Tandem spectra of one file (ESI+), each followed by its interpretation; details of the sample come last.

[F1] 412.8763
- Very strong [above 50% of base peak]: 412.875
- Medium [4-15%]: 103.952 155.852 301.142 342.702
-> Reads as inorganic or metal-containing ion. (p = 0.65). RT 0.7 min.

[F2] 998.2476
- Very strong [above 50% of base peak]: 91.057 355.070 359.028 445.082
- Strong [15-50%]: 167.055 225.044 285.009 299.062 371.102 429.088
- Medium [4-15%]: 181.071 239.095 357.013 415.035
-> Reads as siloxane background ion. (p = 0.95). RT 11.2 min.

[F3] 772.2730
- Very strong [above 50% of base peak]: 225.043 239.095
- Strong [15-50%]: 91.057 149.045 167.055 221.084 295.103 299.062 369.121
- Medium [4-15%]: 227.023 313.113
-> Reads as siloxane background ion. (p = 0.95). RT 11.2 min.

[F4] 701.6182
- Very strong [above 50% of base peak]: 384.326 [C26H42NO+] 401.352 [C26H45N2O+] 665.596 [C44H77N2O2+ (loss of 2 H2O)]
- Strong [15-50%]: 105.070 [C8H9+] 117.070 [C9H9+] 131.086 [C10H11+] 355.301 [C25H39O+]
- Medium [4-15%]: 81.070 [C6H9+] 95.085 [C7H11+] 143.086 [C11H11+] 145.101 [C11H13+] 173.132 [C13H17+] 187.149 [C14H19+] 367.300 [C26H39O+]
-> Tentatively CCCCCCC(O)CCCCCCCCCCC(=O)NCc1cccc(CNC(=O)CCCCCCCCCCC(O)CCCCCC)c1 or a related isomer (C44H80N2O4, [M+H]+). Likely class: Fatty Acyls. (p = 0.53). RT 11.5 min.
Ranked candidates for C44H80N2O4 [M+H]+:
53% CCCCCCC(O)CCCCCCCCCCC(=O)NCc1cccc(CNC(=O)CCCCCCCCCCC(O)CCCCCC)c1
47% other

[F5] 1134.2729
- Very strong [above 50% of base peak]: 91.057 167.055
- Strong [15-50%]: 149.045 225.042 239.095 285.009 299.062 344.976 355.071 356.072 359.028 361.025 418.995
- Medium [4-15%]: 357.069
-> Reads as siloxane background ion. (p = 0.95). RT 11.9 min.

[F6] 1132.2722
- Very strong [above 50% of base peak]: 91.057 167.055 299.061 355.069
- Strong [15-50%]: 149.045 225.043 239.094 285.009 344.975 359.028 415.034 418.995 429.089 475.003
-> Reads as siloxane background ion. (p = 0.95). RT 11.9 min.

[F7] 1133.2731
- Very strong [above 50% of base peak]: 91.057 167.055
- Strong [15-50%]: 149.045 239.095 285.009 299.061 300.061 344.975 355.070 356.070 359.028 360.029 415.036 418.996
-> Reads as siloxane background ion. (p = 0.95). RT 12.0 min.

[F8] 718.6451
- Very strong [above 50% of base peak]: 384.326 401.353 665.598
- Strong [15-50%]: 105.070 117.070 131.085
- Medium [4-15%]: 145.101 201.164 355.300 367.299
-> Tentative formulas, best first: C44H84N3O4+, score 0.25. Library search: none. RT 12.2 min.

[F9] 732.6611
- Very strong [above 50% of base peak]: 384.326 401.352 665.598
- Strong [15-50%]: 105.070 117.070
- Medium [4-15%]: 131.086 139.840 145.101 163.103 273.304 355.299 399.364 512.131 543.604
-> Tentative formulas, best first: C43H91NO5P+, score 0.22; C45H86N3O4+, score 0.20. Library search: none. RT 12.2 min.

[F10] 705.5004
- Very strong [above 50% of base peak]: 327.078 [C18H16O4P+] 579.360 [C36H52O4P+ (loss of C9H18)] 705.500 [C45H70O4P+ precursor]
- Strong [15-50%]: 85.101 [C6H13+] 453.218 [C27H34O4P+]
-> Ion formula probably C45H70O4P+. (p = 0.67). RT 12.2 min.
Ranked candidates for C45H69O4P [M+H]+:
9% tris(2-nonylphenyl) phosphate, CCCCCCCCCc1ccccc1OP(=O)(Oc1ccccc1CCCCCCCCC)Oc1ccccc1CCCCCCCCC
7% tris[2-(7-methyloctyl)phenyl] phosphate, CC(C)CCCCCCc1ccccc1OP(=O)(Oc1ccccc1CCCCCCC(C)C)Oc1ccccc1CCCCCCC(C)C
7% tris(4-nonylphenyl) phosphate, CCCCCCCCCc1ccc(OP(=O)(Oc2ccc(CCCCCCCCC)cc2)Oc2ccc(CCCCCCCCC)cc2)cc1
4% CCCCCCC(C)(C)c1ccc(OP(=O)(Oc2ccc(C(C)(C)CCCCCC)cc2)Oc2ccc(C(C)(C)CCCCCC)cc2)cc1 (in silico)
73% other

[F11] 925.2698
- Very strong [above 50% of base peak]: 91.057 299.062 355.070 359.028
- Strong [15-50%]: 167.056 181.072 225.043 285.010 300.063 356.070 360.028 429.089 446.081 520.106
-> Reads as siloxane background ion. (p = 0.95). RT 12.3 min.

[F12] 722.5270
- Very strong [above 50% of base peak]: 327.078 [C18H16O4P+] 705.501 [C45H70O4P+ (loss of NH3)]
- Strong [15-50%]: 453.219 [C27H34O4P+] 579.360 [C36H52O4P+ (loss of C9H21N)]
- Medium [4-15%]: 85.101 [C6H13+] 327.116
-> Ion formula probably C45H73NO4P+. (p = 0.51). RT 12.8 min.
Ranked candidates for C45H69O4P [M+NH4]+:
20% tris(4-nonylphenyl) phosphate, CCCCCCCCCc1ccc(OP(=O)(Oc2ccc(CCCCCCCCC)cc2)Oc2ccc(CCCCCCCCC)cc2)cc1
5% tris(2-nonylphenyl) phosphate, CCCCCCCCCc1ccccc1OP(=O)(Oc1ccccc1CCCCCCCCC)Oc1ccccc1CCCCCCCCC
3% (3-nonylphenyl) bis(4-nonylphenyl) phosphate, CCCCCCCCCc1ccc(OP(=O)(Oc2ccc(CCCCCCCCC)cc2)Oc2cccc(CCCCCCCCC)c2)cc1
3% CC(C)CCCCCCc1ccc(OP(=O)(Oc2ccc(CCCCCCC(C)C)cc2)Oc2ccc(CCCCCCC(C)C)cc2)cc1 (in silico)
69% other

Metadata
Acquired on: Q Exactive
This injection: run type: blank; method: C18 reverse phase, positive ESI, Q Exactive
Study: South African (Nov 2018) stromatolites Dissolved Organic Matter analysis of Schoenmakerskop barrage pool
